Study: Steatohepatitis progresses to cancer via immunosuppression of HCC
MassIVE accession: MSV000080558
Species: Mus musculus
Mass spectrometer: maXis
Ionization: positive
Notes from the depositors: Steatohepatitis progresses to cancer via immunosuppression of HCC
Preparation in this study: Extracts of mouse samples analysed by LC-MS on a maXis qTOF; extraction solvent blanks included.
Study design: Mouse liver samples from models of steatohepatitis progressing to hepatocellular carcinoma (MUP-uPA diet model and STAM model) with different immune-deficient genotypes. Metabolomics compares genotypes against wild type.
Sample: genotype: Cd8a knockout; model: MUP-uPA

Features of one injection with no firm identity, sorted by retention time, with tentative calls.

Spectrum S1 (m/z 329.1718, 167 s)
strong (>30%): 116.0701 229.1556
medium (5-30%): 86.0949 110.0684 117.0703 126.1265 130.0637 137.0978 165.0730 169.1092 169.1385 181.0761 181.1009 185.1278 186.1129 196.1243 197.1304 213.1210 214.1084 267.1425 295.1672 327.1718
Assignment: Best ion formula, uncertain: C15H25N2O6+.
Assigned peaks: 229.1556 C11H21N2O3+; 214.1084 C10H16NO4+; 197.1304 C10H17N2O2+; 186.1129 C9H16NO3+; 185.1278 C9H17N2O2+; 181.1009 C14H13+; 181.0761 C12H9N2+; 137.0978 C9H13O+; 117.0703 C9H9+; 116.0701 C5H10NO2+

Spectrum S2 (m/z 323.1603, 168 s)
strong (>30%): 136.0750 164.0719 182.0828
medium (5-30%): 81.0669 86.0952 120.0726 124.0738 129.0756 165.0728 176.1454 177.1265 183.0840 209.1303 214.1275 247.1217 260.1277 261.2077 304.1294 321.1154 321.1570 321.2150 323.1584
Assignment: C16H23N2O5+; most likely C16H22N2O5 as [M+H]+. No structure assigned. A better scan would help confirm this.
Assigned peaks: 323.1584 precursor; 260.1277 C15H18NO3+ (CH5NO2 lost); 209.1303 C11H17N2O2+; 182.0828 C9H12NO3+; 177.1265 C12H17O+; 176.1454 C12H18N+; 164.0719 C9H10NO2+; 136.0750 C8H10NO+

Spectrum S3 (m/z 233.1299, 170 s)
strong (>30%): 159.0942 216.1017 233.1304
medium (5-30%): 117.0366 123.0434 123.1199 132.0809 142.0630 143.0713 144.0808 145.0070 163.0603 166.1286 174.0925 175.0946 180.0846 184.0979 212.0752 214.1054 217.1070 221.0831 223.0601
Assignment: Tentatively Tryptophan ethyl ester, CCOC(=O)C(N)Cc1c[nH]c2ccccc12 or a related isomer (C13H16N2O2, [M+H]+).

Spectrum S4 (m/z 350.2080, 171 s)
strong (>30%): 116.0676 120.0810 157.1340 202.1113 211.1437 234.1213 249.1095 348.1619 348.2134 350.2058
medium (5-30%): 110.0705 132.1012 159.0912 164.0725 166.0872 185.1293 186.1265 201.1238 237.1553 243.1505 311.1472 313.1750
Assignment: Tentatively Phe-Ala-Leu, CC(C)CC(NC(=O)C(C)NC(=O)C(N)Cc1ccccc1)C(=O)O or a related isomer (C18H27N3O4, [M+H]+). A better scan would help confirm this.
Structure candidates for C18H27N3O4 [M+H]+, most likely first: Ala-Phe-Leu, CC(C)CC(NC(=O)C(Cc1ccccc1)NC(=O)C(C)N)C(=O)O, p=13%; Phe-Ala-Leu, CC(C)CC(NC(=O)C(C)NC(=O)C(N)Cc1ccccc1)C(=O)O, p=5%; Leu-Ala-Phe, CC(C)CC(N)C(=O)NC(C)C(=O)NC(Cc1ccccc1)C(=O)O, p=5%; Phe-Leu-Ala, CC(C)CC(NC(=O)C(N)Cc1ccccc1)C(=O)NC(C)C(=O)O, p=4%; Phe-Ala-Ile, CCC(C)C(NC(=O)C(C)NC(=O)C(N)Cc1ccccc1)C(=O)O, p=4%; not listed, p=69%
Assigned peaks: 350.2058 precursor; 243.1505 C15H19N2O+; 211.1437 C11H19N2O2+; 201.1238 C9H17N2O3+; 185.1293 C9H17N2O2+; 166.0872 C9H12NO2+; 159.0912 C10H11N2+; 157.1340 C8H17N2O+; 132.1012 C6H14NO2+; 120.0810 C8H10N+; 110.0705 C5H8N3+

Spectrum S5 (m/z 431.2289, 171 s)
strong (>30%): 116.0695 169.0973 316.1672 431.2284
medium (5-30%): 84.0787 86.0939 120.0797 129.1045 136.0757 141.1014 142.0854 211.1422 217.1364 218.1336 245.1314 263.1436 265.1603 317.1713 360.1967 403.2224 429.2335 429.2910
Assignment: C22H31N4O5+; most likely C22H30N4O5 as [M+H]+. No structure assigned. Class: Polypeptides. A better scan would help confirm this.
Structure candidates for C22H30N4O5 [M+H]+, most likely first: CC(N)C(=O)N1CCCC1C(=O)NC(Cc1ccccc1)C(=O)N1CCCC1C(=O)O (in silico), p=19%; not listed, p=81%
Assigned peaks: 431.2284 precursor; 316.1672 C17H22N3O3+; 265.1603 C19H21O+; 263.1436 C19H19O+; 245.1314 C19H17+; 211.1422 C6H19N4O4+; 169.0973 C8H13N2O2+; 141.1014 C7H13N2O+; 136.0757 C8H10NO+

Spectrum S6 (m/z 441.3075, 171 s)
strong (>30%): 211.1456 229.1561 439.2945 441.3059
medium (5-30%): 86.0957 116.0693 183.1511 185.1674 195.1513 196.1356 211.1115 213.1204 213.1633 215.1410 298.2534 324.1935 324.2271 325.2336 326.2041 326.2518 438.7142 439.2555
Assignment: Best ion formula, uncertain: C22H41N4O5+. A better scan would help confirm this.
Assigned peaks: 441.3059 precursor; 324.2271 C17H30N3O3+; 324.1935 C16H26N3O4+; 298.2534 C21H32N+; 229.1561 C11H21N2O3+; 215.1410 C10H19N2O3+; 213.1633 C16H21+; 213.1204 C5H17N4O5+; 211.1456 C11H19N2O2+; 211.1115 C15H15O+; 195.1513 C11H19N2O+; 183.1511 C10H19N2O+; 86.0957 C5H12N+

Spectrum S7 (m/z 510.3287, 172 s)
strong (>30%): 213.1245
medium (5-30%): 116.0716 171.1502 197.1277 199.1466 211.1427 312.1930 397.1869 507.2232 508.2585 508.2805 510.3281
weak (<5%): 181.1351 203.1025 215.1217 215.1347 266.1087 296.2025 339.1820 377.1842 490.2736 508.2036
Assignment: Best ion formula, uncertain: C25H44N5O6+.
Structure candidates for C25H43N5O6 [M+H]+, most likely first: CC(C)C(N)C(=O)NC(C(=O)NC(C(=O)N1CCCC1C(=O)N1CCCC1C(=O)O)C(C)C)C(C)C, p=5%; CCC(C)C(NC(=O)C(C)N)C(=O)NC(CC(C)C)C(=O)N1CCCC1C(=O)N1CCCC1C(=O)O, p=4%; CC(C)CC(N)C(=O)NC(C)C(=O)NC(CC(C)C)C(=O)N1CCCC1C(=O)N1CCCC1C(=O)O, p=4%; not listed, p=87%
Assigned peaks: 510.3281 precursor; 312.1930 C15H26N3O4+; 213.1245 C10H17N2O3+; 203.1025 C8H15N2O4+; 181.1351 C10H17N2O+; 171.1502 C9H19N2O+; 116.0716 C5H10NO2+

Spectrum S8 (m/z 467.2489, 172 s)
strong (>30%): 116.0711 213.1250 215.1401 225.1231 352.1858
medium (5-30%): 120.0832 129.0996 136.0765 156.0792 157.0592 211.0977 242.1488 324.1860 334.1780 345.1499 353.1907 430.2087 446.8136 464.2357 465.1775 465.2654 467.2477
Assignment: Best ion formula, uncertain: C20H36N4NaO7+. This ion alone may not settle the call.
Assigned peaks: 467.2477 precursor; 334.1780 C17H24N3O4+; 157.0592 C4H10N2NaO3+; 156.0792 C9H11NNa+; 136.0765 C8H10NO+; 116.0711 C5H10NO2+
